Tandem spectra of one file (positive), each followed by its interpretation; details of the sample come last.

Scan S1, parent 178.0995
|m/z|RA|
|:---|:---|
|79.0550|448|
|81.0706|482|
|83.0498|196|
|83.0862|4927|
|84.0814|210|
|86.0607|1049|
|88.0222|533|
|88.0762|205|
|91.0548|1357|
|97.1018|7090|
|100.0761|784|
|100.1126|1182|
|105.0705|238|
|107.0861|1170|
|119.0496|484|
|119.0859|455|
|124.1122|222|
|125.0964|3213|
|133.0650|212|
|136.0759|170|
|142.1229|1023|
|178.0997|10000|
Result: Tentatively 8-chlorooctanamide, NC(=O)CCCCCCCCl (C8H16ClNO, [M+H]+). Likely class: Fatty Acyls. Confidence 0.64. Retention time: 4.2 min.
Chance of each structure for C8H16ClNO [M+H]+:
64% 8-chlorooctanamide, NC(=O)CCCCCCCCl
36% other
Annotated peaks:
79.0550: C6H7+ (C2H10ClNO lost)
81.0706: C6H9+ (C2H8ClNO lost)
83.0862: C6H11+ (C2H6ClNO lost)
86.0607: C4H8NO+ (C4H9Cl lost)
97.1018: C7H13+ (CH4ClNO lost)
100.0761: C5H10NO+ (C3H7Cl lost)
100.1126: C6H14N+ (C2H3ClO lost)
142.1229: C8H16NO+ (HCl lost)
178.0997: C8H17ClNO+ precursor

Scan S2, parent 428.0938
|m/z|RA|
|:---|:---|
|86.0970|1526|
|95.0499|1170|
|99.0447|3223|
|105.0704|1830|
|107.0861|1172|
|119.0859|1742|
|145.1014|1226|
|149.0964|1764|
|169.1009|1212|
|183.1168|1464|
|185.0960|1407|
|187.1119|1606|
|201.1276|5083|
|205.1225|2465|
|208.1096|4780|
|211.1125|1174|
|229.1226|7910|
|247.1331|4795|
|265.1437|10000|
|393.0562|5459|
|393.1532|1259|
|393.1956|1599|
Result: Small ions: 149.0964 C10H13O+, 145.1014 C11H13+, 119.0859 C9H11+, 107.0861 C8H11+, 105.0704 C8H9+, 99.0447 C5H7O2+, 95.0499 C6H7O+, 86.0970 C5H12N+. Often a marker: 86.0970 (leucine or isoleucine immonium); isomers are possible. No confident formula. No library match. Retention time: 4.2 min.

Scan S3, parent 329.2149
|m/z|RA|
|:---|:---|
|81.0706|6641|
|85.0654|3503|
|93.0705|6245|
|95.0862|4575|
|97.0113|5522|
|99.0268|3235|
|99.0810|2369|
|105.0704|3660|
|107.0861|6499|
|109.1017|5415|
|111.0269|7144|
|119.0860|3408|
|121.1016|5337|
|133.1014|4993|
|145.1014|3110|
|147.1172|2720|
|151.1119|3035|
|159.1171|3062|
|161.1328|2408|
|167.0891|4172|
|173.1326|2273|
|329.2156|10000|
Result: Ranked ion formulas (unconfirmed): C18H33O3S+ (100% of fragment height). Under C18H33O3S+: assigned ions: 173.1326 C13H17+, 167.0891 C10H15S+, 161.1328 C12H17+, 159.1171 C12H15+, 151.1119 C10H15O+, 147.1172 C11H15+, 145.1014 C11H13+, 133.1014 C10H13+, 121.1016 C9H13+, 119.0860 C9H11+, 111.0269 C6H7S+, 109.1017 C8H13+, 107.0861 C8H11+, 105.0704 C8H9+, 99.0810 C6H11O+, 99.0268 C5H7S+, 97.0113 C5H5S+, 95.0862 C7H11+, 93.0705 C7H9+, 85.0654 C5H9O+, 81.0706 C6H9+. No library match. Retention time: 4.2 min.

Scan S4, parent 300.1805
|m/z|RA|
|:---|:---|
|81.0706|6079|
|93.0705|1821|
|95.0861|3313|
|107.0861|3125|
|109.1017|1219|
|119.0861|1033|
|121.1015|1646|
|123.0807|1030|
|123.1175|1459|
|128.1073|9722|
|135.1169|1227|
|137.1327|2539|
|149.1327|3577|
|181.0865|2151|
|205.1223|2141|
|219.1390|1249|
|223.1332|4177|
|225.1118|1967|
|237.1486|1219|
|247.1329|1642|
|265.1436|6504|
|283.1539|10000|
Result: The ion is C15H26NO5+. Confidence 0.97. Retention time: 4.2 min.
Annotated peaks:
81.0706: C6H9+
93.0705: C7H9+
95.0861: C7H11+
107.0861: C8H11+
109.1017: C8H13+
119.0861: C9H11+
121.1015: C9H13+
123.0807: C8H11O+
123.1175: C9H15+
135.1169: C10H15+
137.1327: C10H17+
149.1327: C11H17+
181.0865: C10H13O3+
205.1223: C13H17O2+ (C2H9NO3 lost)
219.1390: C14H19O2+ (CH7NO3 lost)
223.1332: C13H19O3+ (C2H7NO2 lost)
237.1486: C14H21O3+ (CH5NO2 lost)
265.1436: C15H21O4+ (H2O + NH3 lost)

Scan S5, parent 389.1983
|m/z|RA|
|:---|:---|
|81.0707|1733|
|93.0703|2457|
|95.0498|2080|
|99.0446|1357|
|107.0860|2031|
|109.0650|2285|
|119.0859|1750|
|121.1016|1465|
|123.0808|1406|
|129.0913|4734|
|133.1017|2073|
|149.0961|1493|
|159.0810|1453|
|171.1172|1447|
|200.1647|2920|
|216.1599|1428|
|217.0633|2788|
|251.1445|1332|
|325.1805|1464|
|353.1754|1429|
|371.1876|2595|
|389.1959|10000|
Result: Small ions: 171.1172 C13H15+, 133.1017 C10H13+, 129.0913 C7H13O2+, 123.0808 C8H11O+, 121.1016 C9H13+, 119.0859 C9H11+, 109.0650 C7H9O+, 107.0860 C8H11+, 99.0446 C5H7O2+, 95.0498 C6H7O+, 93.0703 C7H9+, 81.0707 C6H9+. No confident formula. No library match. Retention time: 4.2 min.

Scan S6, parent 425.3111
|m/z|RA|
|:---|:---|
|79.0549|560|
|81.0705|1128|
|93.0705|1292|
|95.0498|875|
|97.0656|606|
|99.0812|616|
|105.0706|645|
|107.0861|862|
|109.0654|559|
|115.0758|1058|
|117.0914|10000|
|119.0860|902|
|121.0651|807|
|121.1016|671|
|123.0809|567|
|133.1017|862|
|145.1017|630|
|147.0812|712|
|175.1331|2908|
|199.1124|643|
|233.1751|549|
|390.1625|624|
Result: Likely PPG (7), CC(O)COC(C)COC(C)COC(C)COC(C)COC(C)COC(C)CO or a close isomer (C21H44O8, [M+H]+). Likely class: Organooxygen compounds. Confidence 0.79. Retention time: 4.2 min.
Chance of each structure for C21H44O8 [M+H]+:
29% PPG (7), CC(O)COC(C)COC(C)COC(C)COC(C)COC(C)COC(C)CO
5% CC(O)COCC(C)OCC(C)OCC(C)OCC(C)OCC(C)OCC(C)O
4% OCCCOCCCOCCCOCCCOCCCOCCCOCCCO
62% other
Annotated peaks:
79.0549: C6H7+
81.0705: C6H9+
93.0705: C7H9+
95.0498: C6H7O+
97.0656: C6H9O+
99.0812: C6H11O+
105.0706: C8H9+
107.0861: C8H11+
109.0654: C7H9O+
115.0758: C6H11O2+
117.0914: C6H13O2+
119.0860: C9H11+
121.0651: C8H9O+
121.1016: C9H13+
123.0809: C8H11O+
133.1017: C10H13+
145.1017: C11H13+
147.0812: C10H11O+
175.1331: C9H19O3+
199.1124: C14H15O+
233.1751: C12H25O4+

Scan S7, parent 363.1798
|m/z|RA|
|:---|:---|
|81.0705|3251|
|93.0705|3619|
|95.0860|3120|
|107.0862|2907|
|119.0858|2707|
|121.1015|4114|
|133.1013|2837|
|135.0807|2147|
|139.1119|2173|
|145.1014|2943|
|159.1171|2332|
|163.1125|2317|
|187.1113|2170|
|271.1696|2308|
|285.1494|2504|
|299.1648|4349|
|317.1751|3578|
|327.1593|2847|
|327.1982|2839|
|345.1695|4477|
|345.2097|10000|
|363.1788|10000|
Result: Mass differences fit H2O to 345.1695, 2 H2O to 327.1593, CH2O2 to 317.1751, CH2O2 + H2O to 299.1648. Small ions: 163.1125 C11H15O+, 159.1171 C12H15+, 145.1014 C11H13+, 135.0807 C9H11O+, 133.1013 C10H13+, 121.1015 C9H13+, 119.0858 C9H11+, 107.0862 C8H11+, 95.0860 C7H11+, 93.0705 C7H9+, 81.0705 C6H9+. No confident formula. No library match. Retention time: 4.3 min.

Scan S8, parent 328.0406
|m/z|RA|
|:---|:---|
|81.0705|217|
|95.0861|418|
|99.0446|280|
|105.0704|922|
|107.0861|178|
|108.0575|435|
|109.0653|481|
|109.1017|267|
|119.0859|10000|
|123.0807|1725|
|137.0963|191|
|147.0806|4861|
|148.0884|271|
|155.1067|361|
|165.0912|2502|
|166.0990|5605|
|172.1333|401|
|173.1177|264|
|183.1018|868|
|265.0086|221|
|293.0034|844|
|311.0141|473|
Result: Small ions: 123.0807 C8H11O+, 119.0859 C9H11+, 105.0704 C8H9+. Ranked ion formulas (unconfirmed): C14H15ClNO4S+ (94% of fragment height). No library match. Retention time: 4.3 min.

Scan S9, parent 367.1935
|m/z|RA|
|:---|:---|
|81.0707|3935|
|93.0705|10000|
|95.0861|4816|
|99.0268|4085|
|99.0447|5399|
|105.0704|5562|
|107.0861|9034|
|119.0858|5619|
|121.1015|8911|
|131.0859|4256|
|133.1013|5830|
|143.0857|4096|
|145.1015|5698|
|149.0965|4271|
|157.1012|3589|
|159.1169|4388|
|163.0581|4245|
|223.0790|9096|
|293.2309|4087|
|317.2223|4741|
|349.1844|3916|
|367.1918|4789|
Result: Tentative composition C20H31O4S+. Confidence 0.82. Retention time: 4.3 min.
Annotated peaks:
81.0707: C6H9+
93.0705: C7H9+
95.0861: C7H11+
99.0268: C5H7S+
99.0447: C5H7O2+
105.0704: C8H9+
107.0861: C8H11+
119.0858: C9H11+
121.1015: C9H13+
131.0859: C10H11+
133.1013: C10H13+
143.0857: C11H11+
145.1015: C11H13+
149.0965: C10H13O+
157.1012: C12H13+
159.1169: C12H15+
163.0581: C10H11S+
223.0790: C12H15O2S+
349.1844: C20H29O3S+ (H2O lost)
367.1918: C20H31O4S+ precursor

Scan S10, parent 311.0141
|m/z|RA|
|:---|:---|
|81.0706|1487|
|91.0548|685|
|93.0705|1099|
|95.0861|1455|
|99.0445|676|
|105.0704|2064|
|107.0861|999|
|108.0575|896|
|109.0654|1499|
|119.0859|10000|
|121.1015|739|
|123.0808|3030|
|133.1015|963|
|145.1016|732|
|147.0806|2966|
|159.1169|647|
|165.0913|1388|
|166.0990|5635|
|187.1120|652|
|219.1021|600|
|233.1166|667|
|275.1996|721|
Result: Small ions: 109.0654 C7H9O+, 107.0861 C8H11+, 105.0704 C8H9+, 99.0445 C5H7O2+, 95.0861 C7H11+, 93.0705 C7H9+, 91.0548 C7H7+, 81.0706 C6H9+. No confident formula. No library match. Retention time: 4.3 min.

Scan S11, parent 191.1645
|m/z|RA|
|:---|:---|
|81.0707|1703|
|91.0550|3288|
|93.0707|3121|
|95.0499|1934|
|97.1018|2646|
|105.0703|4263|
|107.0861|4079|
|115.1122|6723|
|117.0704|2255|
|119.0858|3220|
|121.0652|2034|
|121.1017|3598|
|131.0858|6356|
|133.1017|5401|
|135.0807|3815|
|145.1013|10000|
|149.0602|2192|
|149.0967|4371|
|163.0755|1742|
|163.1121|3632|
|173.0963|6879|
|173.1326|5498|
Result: Tentative composition C10H23O3+. Retention time: 4.3 min.

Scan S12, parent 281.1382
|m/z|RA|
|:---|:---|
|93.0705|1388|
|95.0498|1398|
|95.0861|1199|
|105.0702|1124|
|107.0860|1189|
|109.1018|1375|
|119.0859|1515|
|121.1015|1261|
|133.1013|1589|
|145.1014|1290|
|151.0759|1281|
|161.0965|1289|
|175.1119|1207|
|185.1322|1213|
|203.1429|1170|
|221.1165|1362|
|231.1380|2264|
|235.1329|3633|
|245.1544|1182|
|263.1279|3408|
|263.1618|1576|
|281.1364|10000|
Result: Mass differences fit H2O to 263.1279, CH2O2 to 235.1329, C6H10O5 to 119.0859. Small ions: 145.1014 C11H13+, 133.1013 C10H13+, 121.1015 C9H13+, 119.0859 C9H11+, 109.1018 C8H13+, 107.0860 C8H11+, 105.0702 C8H9+, 95.0861 C7H11+, 95.0498 C6H7O+, 93.0705 C7H9+. No confident formula. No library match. Retention time: 4.3 min.

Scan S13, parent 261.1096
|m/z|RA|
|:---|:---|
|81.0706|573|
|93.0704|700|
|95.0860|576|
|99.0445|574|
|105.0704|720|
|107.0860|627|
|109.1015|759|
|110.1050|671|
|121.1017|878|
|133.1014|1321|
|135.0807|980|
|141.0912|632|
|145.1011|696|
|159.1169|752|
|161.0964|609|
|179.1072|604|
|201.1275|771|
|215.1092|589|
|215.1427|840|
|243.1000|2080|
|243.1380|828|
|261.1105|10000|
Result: Likely formula C13H18O4 ([M+Na]+, ion C13H18NaO4+). This scan alone may not settle the call. Confidence 0.83. Retention time: 4.4 min.
Annotated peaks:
81.0706: C6H9+
93.0704: C7H9+
95.0860: C7H11+
99.0445: C5H7O2+
105.0704: C8H9+
107.0860: C8H11+
109.1015: C8H13+
121.1017: C9H13+
133.1014: C10H13+
135.0807: C9H11O+
141.0912: C8H13O2+
145.1011: C11H13+
159.1169: C12H15+
161.0964: C11H13O+
179.1072: C11H15O2+ (C2H3NaO2 lost)
243.1000: C13H16NaO3+ (H2O lost)
261.1105: C13H18NaO4+ precursor

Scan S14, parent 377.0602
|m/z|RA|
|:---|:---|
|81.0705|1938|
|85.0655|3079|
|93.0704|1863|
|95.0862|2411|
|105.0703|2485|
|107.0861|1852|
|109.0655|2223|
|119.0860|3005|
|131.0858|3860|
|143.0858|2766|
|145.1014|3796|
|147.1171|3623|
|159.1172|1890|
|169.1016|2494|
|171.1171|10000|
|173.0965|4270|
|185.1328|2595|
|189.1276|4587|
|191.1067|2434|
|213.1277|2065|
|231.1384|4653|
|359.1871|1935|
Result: Small ions: 171.1171 C13H15+, 169.1016 C13H13+, 159.1172 C12H15+, 147.1171 C11H15+, 145.1014 C11H13+, 143.0858 C11H11+, 131.0858 C10H11+, 119.0860 C9H11+, 109.0655 C7H9O+, 107.0861 C8H11+, 105.0703 C8H9+, 95.0862 C7H11+, 93.0704 C7H9+, 85.0655 C5H9O+, 81.0705 C6H9+. No confident formula. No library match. Retention time: 4.4 min.

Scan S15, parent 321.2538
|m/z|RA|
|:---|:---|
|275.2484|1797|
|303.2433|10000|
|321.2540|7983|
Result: Likely formula C19H32N2O2 ([M+H]+, ion C19H33N2O2+). Confidence 0.88. Retention time: 4.4 min.
Annotated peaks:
275.2484: C18H31N2+ (CH2O2 lost)
303.2433: C19H31N2O+ (H2O lost)
321.2540: C19H33N2O2+ precursor

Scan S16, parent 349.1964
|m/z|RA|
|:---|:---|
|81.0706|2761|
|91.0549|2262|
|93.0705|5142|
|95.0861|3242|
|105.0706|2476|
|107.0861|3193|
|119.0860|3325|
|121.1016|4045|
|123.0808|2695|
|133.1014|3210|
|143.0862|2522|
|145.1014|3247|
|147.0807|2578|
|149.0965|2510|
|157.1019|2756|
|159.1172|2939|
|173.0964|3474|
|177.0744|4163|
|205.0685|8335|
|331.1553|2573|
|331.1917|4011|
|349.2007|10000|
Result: Small ions: 159.1172 C12H15+, 157.1019 C12H13+, 149.0965 C10H13O+, 145.1014 C11H13+, 143.0862 C11H11+, 133.1014 C10H13+, 123.0808 C8H11O+, 121.1016 C9H13+, 119.0860 C9H11+, 107.0861 C8H11+, 105.0706 C8H9+, 95.0861 C7H11+, 93.0705 C7H9+, 91.0549 C7H7+, 81.0706 C6H9+. Often a marker: 91.0549 (benzyl or tropylium); isomers are possible. No confident formula. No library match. Retention time: 4.4 min.

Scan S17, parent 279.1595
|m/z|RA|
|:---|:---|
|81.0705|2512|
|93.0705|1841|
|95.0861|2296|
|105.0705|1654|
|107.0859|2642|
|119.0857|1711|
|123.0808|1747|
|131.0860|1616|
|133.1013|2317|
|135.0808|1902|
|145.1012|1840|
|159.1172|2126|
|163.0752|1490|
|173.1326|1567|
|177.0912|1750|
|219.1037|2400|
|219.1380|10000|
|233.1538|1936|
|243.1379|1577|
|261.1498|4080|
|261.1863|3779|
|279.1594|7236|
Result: Mass differences fit H2O to 261.1498, CH2O2 to 233.1538, C2H4O2 to 219.1380, C6H10O4 to 133.1013. Small ions: 173.1326 C13H17+, 159.1172 C12H15+, 145.1012 C11H13+, 135.0808 C9H11O+, 133.1013 C10H13+, 131.0860 C10H11+, 123.0808 C8H11O+, 119.0857 C9H11+, 107.0859 C8H11+, 105.0705 C8H9+, 95.0861 C7H11+, 93.0705 C7H9+, 81.0705 C6H9+. No confident formula. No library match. Retention time: 4.5 min.

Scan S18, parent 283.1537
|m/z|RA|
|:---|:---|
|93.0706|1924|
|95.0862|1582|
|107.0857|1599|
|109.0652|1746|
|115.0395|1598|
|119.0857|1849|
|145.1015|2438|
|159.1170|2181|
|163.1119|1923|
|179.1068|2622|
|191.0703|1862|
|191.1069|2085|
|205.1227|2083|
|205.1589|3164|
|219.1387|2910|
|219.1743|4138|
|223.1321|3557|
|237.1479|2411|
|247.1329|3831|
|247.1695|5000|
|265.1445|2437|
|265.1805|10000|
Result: Likely formula C15H22O5 ([M+H]+, ion C15H23O5+). Confidence 0.76. Retention time: 4.5 min.
Annotated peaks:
93.0706: C7H9+
95.0862: C7H11+
107.0857: C8H11+
109.0652: C7H9O+
115.0395: C5H7O3+
119.0857: C9H11+
145.1015: C11H13+
159.1170: C12H15+
163.1119: C11H15O+
179.1068: C11H15O2+
191.1069: C12H15O2+ (C3H8O3 lost)
205.1227: C13H17O2+ (C2H6O3 lost)
205.1589: C14H21O+ (CH2O4 lost)
219.1387: C14H19O2+ (CH2O2 + H2O lost)
265.1445: C15H21O4+ (H2O lost)

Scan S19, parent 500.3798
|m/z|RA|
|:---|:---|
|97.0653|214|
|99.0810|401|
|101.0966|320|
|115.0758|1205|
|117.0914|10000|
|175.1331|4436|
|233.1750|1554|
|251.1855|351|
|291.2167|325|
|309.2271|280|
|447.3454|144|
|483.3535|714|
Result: Tentatively PPG (8), CC(O)COC(C)COC(C)COC(C)COC(C)COC(C)COC(C)COC(C)CO (C24H50O9, [M+NH4]+). Likely class: Organooxygen compounds. Confidence 0.66. Retention time: 4.5 min.
Chance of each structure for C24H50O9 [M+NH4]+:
66% PPG (8), CC(O)COC(C)COC(C)COC(C)COC(C)COC(C)COC(C)COC(C)CO
5% OCCCOCCCOCCCOCCCOCCCOCCCOCCCOCCCO
4% CC(O)COC(C)COC(C)COC(C)COCC(C)OCC(C)OCC(C)OCC(C)O
25% other
Annotated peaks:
99.0810: C6H11O+
115.0758: C6H11O2+
117.0914: C6H13O2+
175.1331: C9H19O3+
233.1750: C12H25O4+
483.3535: C24H51O9+ (NH3 lost)

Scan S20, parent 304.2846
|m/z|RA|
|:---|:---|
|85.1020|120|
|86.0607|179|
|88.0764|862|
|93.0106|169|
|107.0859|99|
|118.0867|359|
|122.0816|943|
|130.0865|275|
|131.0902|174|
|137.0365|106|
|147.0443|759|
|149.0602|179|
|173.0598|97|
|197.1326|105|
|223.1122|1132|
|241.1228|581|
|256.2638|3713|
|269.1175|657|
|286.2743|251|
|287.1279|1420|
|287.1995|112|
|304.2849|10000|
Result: Tentative composition C17H38NO3+. Confidence 0.69. Retention time: 4.5 min.
Annotated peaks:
86.0607: C4H8NO+
88.0764: C4H10NO+
118.0867: C5H12NO2+
122.0816: C4H12NO3+
130.0865: C6H12NO2+
256.2638: C16H34NO+ (CH4O2 lost)
286.2743: C17H36NO2+ (H2O lost)
304.2849: C17H38NO3+ precursor

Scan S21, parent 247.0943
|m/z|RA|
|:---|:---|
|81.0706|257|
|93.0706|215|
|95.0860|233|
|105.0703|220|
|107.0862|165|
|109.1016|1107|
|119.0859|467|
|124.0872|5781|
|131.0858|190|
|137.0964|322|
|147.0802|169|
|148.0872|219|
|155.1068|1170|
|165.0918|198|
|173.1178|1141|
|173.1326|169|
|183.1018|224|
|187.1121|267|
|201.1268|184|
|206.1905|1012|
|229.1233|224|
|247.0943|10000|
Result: Likely formula C12H16O4 ([M+Na]+, ion C12H16NaO4+). Confidence 0.79. Retention time: 4.5 min.
Annotated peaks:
81.0706: C6H9+
95.0860: C7H11+
109.1016: C8H13+
119.0859: C9H11+
137.0964: C9H13O+
155.1068: C9H15O2+ (C3HNaO2 lost)
247.0943: C12H16NaO4+ precursor

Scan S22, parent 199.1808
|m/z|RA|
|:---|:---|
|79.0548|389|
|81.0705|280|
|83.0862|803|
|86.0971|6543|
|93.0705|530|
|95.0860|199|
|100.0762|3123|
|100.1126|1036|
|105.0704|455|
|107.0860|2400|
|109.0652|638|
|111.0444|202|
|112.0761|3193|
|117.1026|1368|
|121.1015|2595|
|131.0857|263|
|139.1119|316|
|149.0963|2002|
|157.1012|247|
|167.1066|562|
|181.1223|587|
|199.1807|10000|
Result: Likely formula C11H22N2O ([M+H]+, ion C11H23N2O+). Confidence 0.84. Retention time: 4.6 min.
Annotated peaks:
79.0548: C6H7+
81.0705: C6H9+
83.0862: C6H11+
86.0971: C5H12N+
93.0705: C7H9+
100.0762: C5H10NO+ (C6H13N lost)
100.1126: C6H14N+ (C5H9NO lost)
105.0704: C8H9+ (C3H14N2O lost)
107.0860: C8H11+ (C3H12N2O lost)
109.0652: C7H9O+ (C4H14N2 lost)
112.0761: C6H10NO+ (C5H13N lost)
117.1026: C5H13N2O+ (C6H10 lost)
121.1015: C9H13+ (C2H10N2O lost)
139.1119: C9H15O+ (C2H8N2 lost)
199.1807: C11H23N2O+ precursor

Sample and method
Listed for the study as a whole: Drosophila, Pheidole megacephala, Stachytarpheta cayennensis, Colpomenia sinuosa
Acquired on: Q Exactive
Latitude and longitude as deposited: 21.64 N, 158.07 W
Method: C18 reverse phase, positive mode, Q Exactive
Extract: methanol (100%)
Material: seawater dissolved organic matter
Dataset: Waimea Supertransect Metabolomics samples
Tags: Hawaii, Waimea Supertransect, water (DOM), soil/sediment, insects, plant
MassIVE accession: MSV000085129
